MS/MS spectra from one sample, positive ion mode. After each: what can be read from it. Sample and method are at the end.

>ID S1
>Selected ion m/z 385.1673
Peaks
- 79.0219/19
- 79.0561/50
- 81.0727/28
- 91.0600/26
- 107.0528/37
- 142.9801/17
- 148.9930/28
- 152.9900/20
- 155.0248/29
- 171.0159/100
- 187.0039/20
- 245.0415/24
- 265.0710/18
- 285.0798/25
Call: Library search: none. Formula: undetermined. Fragments with one fitting formula: 79.0561 C6H7+. It comes off at 2.7 min.

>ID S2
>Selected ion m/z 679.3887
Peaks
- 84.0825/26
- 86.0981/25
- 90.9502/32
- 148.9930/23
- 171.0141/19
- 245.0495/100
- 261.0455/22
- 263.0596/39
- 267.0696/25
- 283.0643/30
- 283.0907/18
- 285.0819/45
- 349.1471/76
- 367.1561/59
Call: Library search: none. Formula: undetermined. Fragments with one fitting formula: 86.0981 C5H12N+, 84.0825 C5H10N+. It comes off at 3.2 min.

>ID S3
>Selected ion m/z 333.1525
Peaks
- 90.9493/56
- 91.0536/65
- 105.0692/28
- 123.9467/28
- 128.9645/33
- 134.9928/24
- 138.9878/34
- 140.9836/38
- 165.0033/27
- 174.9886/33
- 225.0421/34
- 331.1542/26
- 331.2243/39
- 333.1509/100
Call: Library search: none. Formula: undetermined. It comes off at 4.0 min.

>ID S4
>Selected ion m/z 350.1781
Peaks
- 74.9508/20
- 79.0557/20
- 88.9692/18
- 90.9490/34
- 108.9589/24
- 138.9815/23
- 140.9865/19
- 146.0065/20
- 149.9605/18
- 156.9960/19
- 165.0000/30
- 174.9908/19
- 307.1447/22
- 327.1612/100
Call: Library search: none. Formula: undetermined. Fragments with one fitting formula: 79.0557 C6H7+. It comes off at 4.1 min.

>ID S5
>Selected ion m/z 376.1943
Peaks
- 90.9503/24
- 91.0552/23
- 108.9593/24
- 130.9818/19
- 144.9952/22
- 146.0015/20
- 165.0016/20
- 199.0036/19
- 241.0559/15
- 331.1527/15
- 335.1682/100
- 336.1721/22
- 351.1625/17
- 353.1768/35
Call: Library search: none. Formula: undetermined. It comes off at 4.2 min.

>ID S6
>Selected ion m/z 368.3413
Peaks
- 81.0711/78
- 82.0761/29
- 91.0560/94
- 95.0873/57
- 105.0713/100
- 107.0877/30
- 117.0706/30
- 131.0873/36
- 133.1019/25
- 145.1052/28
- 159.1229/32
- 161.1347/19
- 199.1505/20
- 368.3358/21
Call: Tentative composition C27H43+. The selected precursor is its M+1 isotope peak. Estimated probability 0.82. It comes off at 4.3 min.

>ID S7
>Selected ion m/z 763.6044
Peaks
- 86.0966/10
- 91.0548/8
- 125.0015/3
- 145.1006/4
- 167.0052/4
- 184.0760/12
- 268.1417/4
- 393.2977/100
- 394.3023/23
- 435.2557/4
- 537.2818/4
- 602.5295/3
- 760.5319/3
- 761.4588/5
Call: Tentative composition C41H84N2O8P+. It comes off at 4.7 min.

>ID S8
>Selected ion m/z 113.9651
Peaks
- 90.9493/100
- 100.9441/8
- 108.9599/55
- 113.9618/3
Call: Probably not a sample metabolite as such: iron adduct ion, FeC2H4NO+. This scan alone may not settle the call. Estimated probability 0.94. It comes off at 5.1 min.

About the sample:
MS platform: maXis
Run type: pooled QC
Data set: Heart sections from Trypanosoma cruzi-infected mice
